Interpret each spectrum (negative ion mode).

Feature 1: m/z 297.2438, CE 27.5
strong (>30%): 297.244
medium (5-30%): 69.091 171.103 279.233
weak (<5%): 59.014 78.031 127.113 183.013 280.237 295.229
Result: A weak lead: FA 18:1;O, C18H34O3, [M-H]-. (p = 0.55).
Annotated peaks: 59.014 C2H3O2-; 127.113 C8H15O-; 171.103 C9H15O3-; 279.233 C18H31O2- loss of H2O; 297.244 precursor

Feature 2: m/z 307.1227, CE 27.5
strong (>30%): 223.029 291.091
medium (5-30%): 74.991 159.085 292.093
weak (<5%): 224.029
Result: Candidate ion formulas, none certain: C13H23O6S- (72% of fragment height). If right, neutral C13H24O6S, [M-H]-. If C13H23O6S-: peaks explained: 291.091 C12H19O6S-, 223.029 C7H11O6S-, 159.085 C8H15OS-, 74.991 C2H3OS-.

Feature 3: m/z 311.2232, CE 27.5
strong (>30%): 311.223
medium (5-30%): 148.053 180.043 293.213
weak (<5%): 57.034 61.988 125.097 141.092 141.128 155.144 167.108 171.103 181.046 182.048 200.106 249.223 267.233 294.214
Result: Composition C18H31O4-; not identified further. Likely class: Fatty Acyls. (p = 1.00).
Annotated peaks: 57.034 C3H5O-; 125.097 C8H13O-; 141.092 C8H13O2-; 148.053 C9H8O2-•; 155.144 C10H19O-; 167.108 C10H15O2-; 171.103 C9H15O3-; 249.223 C17H29O- loss of CH2O3; 267.233 C17H31O2- loss of CO2; 293.213 C18H29O3- loss of H2O; 311.223 precursor

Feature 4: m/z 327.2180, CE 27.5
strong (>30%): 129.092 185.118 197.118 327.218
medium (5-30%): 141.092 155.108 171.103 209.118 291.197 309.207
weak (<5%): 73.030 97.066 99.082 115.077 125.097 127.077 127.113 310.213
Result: A weak lead: FA 18:2;O3, C18H32O5, [M-H]-. (p = 0.78).
Annotated peaks: 73.030 C3H5O2-; 97.066 C6H9O-; 99.082 C6H11O-; 115.077 C6H11O2-; 125.097 C8H13O-; 127.077 C7H11O2-; 127.113 C8H15O-; 129.092 C7H13O2-; 141.092 C8H13O2-; 155.108 C9H15O2-; 171.103 C9H15O3-; 185.118 C10H17O3-; 197.118 C11H17O3-; 209.118 C12H17O3-; 291.197 C18H27O3- loss of 2 H2O; 309.207 C18H29O4- loss of H2O; 327.218 precursor

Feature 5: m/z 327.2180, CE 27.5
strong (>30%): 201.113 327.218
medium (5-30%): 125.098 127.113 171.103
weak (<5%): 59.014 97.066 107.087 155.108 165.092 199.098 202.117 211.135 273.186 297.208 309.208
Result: A weak lead: FA 18:2;O3, C18H32O5, [M-H]-. (p = 0.59).
Annotated peaks: 59.014 C2H3O2-; 107.087 C8H11-; 125.098 C8H13O-; 127.113 C8H15O-; 155.108 C9H15O2-; 165.092 C10H13O2-; 171.103 C9H15O3-; 199.098 C10H15O4-; 201.113 C10H17O4-; 211.135 C12H19O3-; 309.208 C18H29O4- loss of H2O; 327.218 precursor

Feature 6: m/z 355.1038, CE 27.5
strong (>30%): 75.009 106.066 134.038 179.056 193.051
medium (5-30%): 59.014 71.014 72.993 73.030 81.034 99.045 117.035 143.035 149.061 150.056 161.046 194.047 355.104
Result: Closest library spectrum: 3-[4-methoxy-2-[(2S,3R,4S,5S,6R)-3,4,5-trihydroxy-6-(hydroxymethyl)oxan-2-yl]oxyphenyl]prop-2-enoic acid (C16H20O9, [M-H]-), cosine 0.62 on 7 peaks; too weak to name it. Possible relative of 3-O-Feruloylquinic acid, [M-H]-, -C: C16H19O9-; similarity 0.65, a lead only. Neutral losses: C6H10O5 to 193.051. Fragments with one fitting formula: 161.046 C6H9O5-, 143.035 C6H7O4-, 106.066 C7H8N-, 99.045 C5H7O2-, 81.034 C5H5O-, 75.009 C2H3O3-, 73.030 C3H5O2-, 72.993 C2HO3-, 71.014 C3H3O2-, 59.014 C2H3O2-.

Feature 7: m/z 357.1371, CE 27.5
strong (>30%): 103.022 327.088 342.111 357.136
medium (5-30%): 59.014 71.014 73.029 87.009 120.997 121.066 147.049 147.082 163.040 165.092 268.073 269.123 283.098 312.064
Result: Best ion formula, uncertain: C20H21O6-. (p = 0.72).
Annotated peaks: 59.014 C2H3O2-; 71.014 C3H3O2-; 73.029 C3H5O2-; 87.009 C3H3O3-; 121.066 C8H9O-; 147.082 C10H11O-; 163.040 C9H7O3-; 165.092 C10H13O2-; 283.098 C17H15O4- loss of C3H6O2; 327.088 C18H15O6- loss of C2H6; 342.111 C19H18O6-•; 357.136 precursor

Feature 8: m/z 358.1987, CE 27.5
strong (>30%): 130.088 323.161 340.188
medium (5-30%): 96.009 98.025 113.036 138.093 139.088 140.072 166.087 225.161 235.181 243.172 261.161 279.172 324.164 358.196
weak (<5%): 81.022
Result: [M-H]- of C16H29N3O6; a weak lead is Asp-Ile-Leu, CCC(C)C(NC(=O)C(N)CC(=O)O)C(=O)NC(CC(C)C)C(=O)O or something close to it. Likely class: Polypeptides. (p = 0.51).
Possible structures for C16H29N3O6 [M-H]- (probability): Asp-Ile-Leu, CCC(C)C(NC(=O)C(N)CC(=O)O)C(=O)NC(CC(C)C)C(=O)O, p=8%; Asp-Ile-Ile, CCC(C)C(NC(=O)C(NC(=O)C(N)CC(=O)O)C(C)CC)C(=O)O, p=6%; Asp-Leu-Ile, CCC(C)C(NC(=O)C(CC(C)C)NC(=O)C(N)CC(=O)O)C(=O)O, p=6%; something else, p=80%
Annotated peaks: 96.009 C4H2NO2-; 98.025 C4H4NO2-; 113.036 C4H5N2O2-; 130.088 C6H12NO2-; 138.093 C8H12NO-; 139.088 C7H11N2O-; 140.072 C7H10NO2-; 166.087 C9H12NO2-; 225.161 C12H21N2O2-; 235.181 C14H23N2O-; 243.172 C12H23N2O3-; 261.161 C15H21N2O2- loss of CH7NO4; 279.172 C15H23N2O3- loss of CH5NO3; 323.161 C16H23N2O5- loss of H2O + NH3; 340.188 C16H26N3O5- loss of H2O; 358.196 precursor

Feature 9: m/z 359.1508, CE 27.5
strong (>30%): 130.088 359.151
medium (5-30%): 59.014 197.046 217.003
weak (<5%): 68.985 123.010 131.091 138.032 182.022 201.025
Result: Fragments with one fitting formula: 130.088 C6H12NO2-, 59.014 C2H3O2-.

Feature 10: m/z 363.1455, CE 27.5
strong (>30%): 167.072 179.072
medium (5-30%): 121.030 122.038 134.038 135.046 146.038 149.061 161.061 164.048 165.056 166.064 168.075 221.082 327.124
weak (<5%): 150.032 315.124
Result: [M-H]- of C19H24O7, probably COc1cc(C(O)C(CO)Oc2ccc(CCCO)cc2O)ccc1O. (p = 0.72).
Possible structures for C19H24O7 [M-H]- (probability): COc1cc(C(O)C(CO)Oc2ccc(CCCO)cc2O)ccc1O, p=72%; something else, p=28%
Annotated peaks: 121.030 C7H5O2- (*c1ccc(O)c(OC)c1); 122.038 C7H6O2-•; 134.038 C8H6O2-•; 135.046 C8H7O2-; 146.038 C9H6O2-•; 149.061 C9H9O2- (*c1ccc(CCCO)cc1O); 161.061 C10H9O2-; 164.048 C9H8O3-•; 165.056 C9H9O3- (*Oc1ccc(CCCO)cc1O); 166.064 C9H10O3-•; 167.072 C9H11O3- (*Oc1ccc(CCCO)cc1O); 179.072 C10H11O3-; 221.082 C12H13O4-; 315.124 C18H19O5- loss of CH4O2; 327.124 C19H19O5- loss of 2 H2O

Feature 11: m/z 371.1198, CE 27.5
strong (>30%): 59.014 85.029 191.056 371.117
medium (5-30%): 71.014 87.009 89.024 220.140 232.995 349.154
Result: Neutral losses: C6H12O6 to 191.056. Fragments with one fitting formula: 89.024 C3H5O3-, 87.009 C3H3O3-, 85.029 C4H5O2-, 71.014 C3H3O2-, 59.014 C2H3O2-.

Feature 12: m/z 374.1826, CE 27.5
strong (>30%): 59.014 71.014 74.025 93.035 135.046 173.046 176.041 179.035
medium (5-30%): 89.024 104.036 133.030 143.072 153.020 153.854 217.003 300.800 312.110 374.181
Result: Candidate ion formulas, none certain: C17H28NO8- (78% of fragment height). If C17H28NO8-: fragments: 312.110 C14H18NO7-, 179.035 C9H7O4-, 173.046 C7H9O5-, 153.020 C7H5O4-, 143.072 C7H11O3-, 135.046 C8H7O2-, 133.030 C8H5O2-, 104.036 C3H6NO3-, 93.035 C6H5O-, 89.024 C3H5O3-, 74.025 C2H4NO2-, 71.014 C3H3O2-, 59.014 C2H3O2-.

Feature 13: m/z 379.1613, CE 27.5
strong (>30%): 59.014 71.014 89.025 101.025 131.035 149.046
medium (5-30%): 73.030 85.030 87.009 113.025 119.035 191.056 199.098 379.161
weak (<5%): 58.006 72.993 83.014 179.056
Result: [M-H]- of C16H28O10; a weak lead is 3-Methyl-3-butenyl apiosyl-(1->6)-glucoside, C=C(C)CCOC1OC(COC2OCC(O)(CO)C2O)C(O)C(O)C1O or something close to it. Likely class: Fatty Acyls. (p = 0.51).
Possible structures for C16H28O10 [M-H]- (probability): 3-Methyl-3-butenyl apiosyl-(1->6)-glucoside, C=C(C)CCOC1OC(COC2OCC(O)(CO)C2O)C(O)C(O)C1O, p=10%; something else, p=90%
Annotated peaks: 59.014 C2H3O2-; 71.014 C3H3O2-; 72.993 C2HO3-; 73.030 C3H5O2-; 83.014 C4H3O2-; 85.030 C4H5O2-; 87.009 C3H3O3-; 89.025 C3H5O3-; 101.025 C4H5O3-; 113.025 C5H5O3-; 119.035 C4H7O4-; 131.035 C5H7O4-; 149.046 C5H9O5-; 179.056 C6H11O6-; 191.056 C7H11O6-; 199.098 C10H15O4-; 379.161 precursor

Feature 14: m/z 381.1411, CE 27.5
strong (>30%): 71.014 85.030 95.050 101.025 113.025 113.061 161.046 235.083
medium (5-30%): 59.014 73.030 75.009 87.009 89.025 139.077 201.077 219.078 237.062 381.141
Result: Best ion formula, uncertain: C15H25O11-. (p = 0.80).
Annotated peaks: 59.014 C2H3O2-; 71.014 C3H3O2-; 73.030 C3H5O2-; 75.009 C2H3O3-; 85.030 C4H5O2-; 87.009 C3H3O3-; 89.025 C3H5O3-; 95.050 C6H7O-; 101.025 C4H5O3-; 113.025 C5H5O3-; 113.061 C6H9O2-; 139.077 C8H11O2-; 161.046 C6H9O5-; 201.077 C9H13O5-; 235.083 C9H15O7-; 237.062 C8H13O8-; 381.141 precursor

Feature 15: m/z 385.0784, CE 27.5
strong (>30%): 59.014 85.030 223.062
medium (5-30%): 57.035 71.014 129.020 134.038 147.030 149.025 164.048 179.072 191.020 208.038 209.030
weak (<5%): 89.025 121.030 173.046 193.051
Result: [M-H]- of C16H18O11, probably O-Feruloylgalactaric acid, COc1cc(C=CC(=O)OC(C(=O)O)C(O)C(O)C(O)C(=O)O)ccc1O. Likely class: Organooxygen compounds. (p = 0.81).
Possible structures for C16H18O11 [M-H]- (probability): O-Feruloylgalactaric acid, COc1cc(C=CC(=O)OC(C(=O)O)C(O)C(O)C(O)C(=O)O)ccc1O, p=81%; something else, p=19%
Annotated peaks: 57.035 C3H5O-; 59.014 C2H3O2- acetate or sugar cross-ring ion; 71.014 C3H3O2-; 85.030 C4H5O2-; 121.030 C7H5O2- (*c1ccc(O)c(OC)c1); 129.020 C5H5O4-; 147.030 C5H7O5-; 149.025 C8H5O3-; 164.048 C9H8O3-•; 173.046 C7H9O5-; 179.072 C10H11O3-; 191.020 C6H7O7- (*C(C(=O)O)C(O)C(O)C(O)C(=O)O); 223.062 C11H11O5-

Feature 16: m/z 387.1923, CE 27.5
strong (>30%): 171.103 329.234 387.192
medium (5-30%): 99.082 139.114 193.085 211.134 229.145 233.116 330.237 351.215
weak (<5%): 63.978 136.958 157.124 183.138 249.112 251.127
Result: Fragments with one fitting formula: 171.103 C9H15O3-, 157.124 C9H17O2-, 139.114 C9H15O-, 99.082 C6H11O-.

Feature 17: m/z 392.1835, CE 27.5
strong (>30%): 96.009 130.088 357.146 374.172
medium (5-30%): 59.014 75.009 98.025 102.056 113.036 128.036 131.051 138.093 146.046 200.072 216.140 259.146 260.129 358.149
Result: [M-H]- of C19H27N3O6; a weak lead is Asp-Phe-Ile, CCC(C)C(NC(=O)C(Cc1ccccc1)NC(=O)C(N)CC(=O)O)C(=O)O or something close to it. Likely class: Polypeptides. (p = 0.52).
Possible structures for C19H27N3O6 [M-H]- (probability): Asp-Phe-Leu, CC(C)CC(NC(=O)C(Cc1ccccc1)NC(=O)C(N)CC(=O)O)C(=O)O, p=30%; Asp-Phe-Ile, CCC(C)C(NC(=O)C(Cc1ccccc1)NC(=O)C(N)CC(=O)O)C(=O)O, p=18%; something else, p=52%
Annotated peaks: 59.014 C2H3O2-; 75.009 C2H3O3-; 96.009 C4H2NO2-; 98.025 C4H4NO2-; 102.056 C4H8NO2-; 113.036 C4H5N2O2-; 128.036 C5H6NO3-; 130.088 C6H12NO2-; 131.051 C9H7O-; 138.093 C8H12NO-; 146.046 C5H8NO4-; 200.072 C12H10NO2-; 216.140 C14H18NO-; 259.146 C15H19N2O2-; 260.129 C15H18NO3-; 357.146 C19H21N2O5- loss of H2O + NH3; 374.172 C19H24N3O5- loss of H2O

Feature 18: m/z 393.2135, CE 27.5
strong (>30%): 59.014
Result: Best ion formula, uncertain: C18H33O9-. (p = 0.63).
Annotated peaks: 59.014 C2H3O2-

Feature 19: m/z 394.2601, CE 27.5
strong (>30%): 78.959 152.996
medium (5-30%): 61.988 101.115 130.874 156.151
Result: Best ion formula, uncertain: C22H36NO5-. Much of the strong signal is not assigned to this ion.

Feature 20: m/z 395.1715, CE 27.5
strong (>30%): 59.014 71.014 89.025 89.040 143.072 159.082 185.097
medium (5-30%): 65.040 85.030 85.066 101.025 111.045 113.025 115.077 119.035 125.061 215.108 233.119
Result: [M-H]- of C20H28O8; probably Lobetyolin, CC=CC#CC#CC(O)C(C=CCCCO)OC1OC(CO)C(O)C(O)C1O or a near isomer. Likely class: Fatty Acyls. (p = 0.82).
Possible structures for C20H28O8 [M-H]- (probability): Lobetyolin, CC=CC#CC#CC(O)C(C=CCCCO)OC1OC(CO)C(O)C(O)C1O, p=33%; CC=CC#CC#CC(OC1OC(CO)C(O)C(O)C1O)C(O)C=CCCCO, p=5%; something else, p=62%
Annotated peaks: 59.014 C2H3O2-; 65.040 C5H5-; 71.014 C3H3O2-; 85.030 C4H5O2-; 85.066 C5H9O-; 89.025 C3H5O3-; 89.040 C7H5-; 101.025 C4H5O3-; 111.045 C6H7O2-; 113.025 C5H5O3-; 115.077 C6H11O2-; 119.035 C4H7O4-; 125.061 C7H9O2-; 143.072 C7H11O3-; 159.082 C11H11O-; 185.097 C13H13O-; 215.108 C14H15O2-; 233.119 C14H17O3-

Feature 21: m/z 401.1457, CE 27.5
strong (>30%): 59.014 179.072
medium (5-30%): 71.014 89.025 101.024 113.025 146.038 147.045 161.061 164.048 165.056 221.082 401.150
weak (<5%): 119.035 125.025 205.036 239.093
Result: [M+CH3COO]- of C16H22O8; a weak lead is coniferin, COc1cc(C=CCO)ccc1OC1OC(CO)C(O)C(O)C1O or something close to it. Likely class: Organooxygen compounds. (p = 0.63).
Possible structures for C16H22O8 [M+CH3COO]- (probability): coniferin, COc1cc(C=CCO)ccc1OC1OC(CO)C(O)C(O)C1O, p=63%; COc1ccc(C=CCO)cc1OC1OC(CO)C(O)C(O)C1O, p=3%; something else, p=34%
Annotated peaks: 59.014 C2H3O2-; 71.014 C3H3O2-; 89.025 C3H5O3-; 101.024 C4H5O3-; 113.025 C5H5O3-; 119.035 C4H7O4-; 146.038 C9H6O2-•; 147.045 C9H7O2-; 161.061 C10H9O2-; 164.048 C9H8O3-•; 165.056 C9H9O3-; 179.072 C10H11O3-; 221.082 C12H13O4-; 239.093 C12H15O5-; 401.150 precursor

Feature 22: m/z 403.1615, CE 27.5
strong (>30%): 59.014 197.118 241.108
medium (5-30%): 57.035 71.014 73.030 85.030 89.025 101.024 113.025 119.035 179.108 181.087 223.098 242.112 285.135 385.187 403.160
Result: [M-H]- of C18H28O10; a weak lead is CC(=CC=CCC(C)C(O)CC(=O)O)C(=O)OC1OC(CO)C(O)C(O)C1O or something close to it. (p = 0.50).
Annotated peaks: 57.035 C3H5O-; 59.014 C2H3O2-; 71.014 C3H3O2-; 73.030 C3H5O2-; 85.030 C4H5O2-; 89.025 C3H5O3-; 101.024 C4H5O3-; 113.025 C5H5O3-; 119.035 C4H7O4-; 179.108 C11H15O2-; 181.087 C10H13O3-; 197.118 C11H17O3-; 223.098 C12H15O4-; 241.108 C12H17O5-; 285.135 C14H21O6-; 403.160 precursor

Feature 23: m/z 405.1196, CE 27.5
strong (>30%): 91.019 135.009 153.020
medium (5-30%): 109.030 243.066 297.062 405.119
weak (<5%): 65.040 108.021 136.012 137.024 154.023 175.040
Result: [M-H]- of C20H22O9; a weak lead is O=C(OCc1ccccc1)c1ccc(OC2OC(CO)C(O)C(O)C2O)cc1O or something close to it. (p = 0.52).
Possible structures for C20H22O9 [M-H]- (probability): O=C(OCc1ccccc1)c1c(O)cccc1OC1OC(CO)C(O)C(O)C1O, p=30%; O=C(OCc1ccccc1)c1ccc(OC2OC(CO)C(O)C(O)C2O)cc1O, p=3%; trichocarpin, O=C(OCc1ccccc1)c1cc(O)ccc1OC1OC(CO)C(O)C(O)C1O, p=3%; something else, p=64%
Annotated peaks: 109.030 C6H5O2-; 153.020 C7H5O4-; 243.066 C14H11O4-; 297.062 C13H13O8-; 405.119 precursor

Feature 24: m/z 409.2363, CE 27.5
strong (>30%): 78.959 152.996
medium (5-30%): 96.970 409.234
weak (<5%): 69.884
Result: Probably LPA 16:0, C19H39O7P, as [M-H]-. (p = 0.84).
Annotated peaks: 78.959 O3P-; 96.970 H2O4P-; 152.996 C3H6O5P-; 409.234 precursor

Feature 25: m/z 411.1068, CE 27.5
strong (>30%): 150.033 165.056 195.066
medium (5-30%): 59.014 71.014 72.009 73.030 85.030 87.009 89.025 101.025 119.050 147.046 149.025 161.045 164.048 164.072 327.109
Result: C16H24ClO10-; most likely C16H24O10 as [M+Cl]-. No structure assigned. (p = 0.89).
Possible structures for C16H24O10 [M+Cl]- (probability): Guaiacylglycerol 2-glucoside, COc1cc(C(O)C(CO)OC2OC(CO)C(O)C(O)C2O)ccc1O, p=34%; COc1cc(C(CO)C(O)OC2OC(CO)C(O)C(O)C2O)ccc1O, p=3%; something else, p=63%
Annotated peaks: 59.014 C2H3O2-; 71.014 C3H3O2-; 73.030 C3H5O2-; 85.030 C4H5O2-; 87.009 C3H3O3-; 89.025 C3H5O3-; 101.025 C4H5O3-; 119.050 C8H7O-; 147.046 C9H7O2-; 149.025 C8H5O3-; 150.033 C8H6O3-•; 161.045 C6H9O5-; 164.048 C9H8O3-•; 165.056 C9H9O3-; 195.066 C10H11O4-; 327.109 C15H19O8- loss of CH5ClO2

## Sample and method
Organism listed for the study: Platycodon grandiflorus
Mass spectrometer: Q Exactive
Dataset: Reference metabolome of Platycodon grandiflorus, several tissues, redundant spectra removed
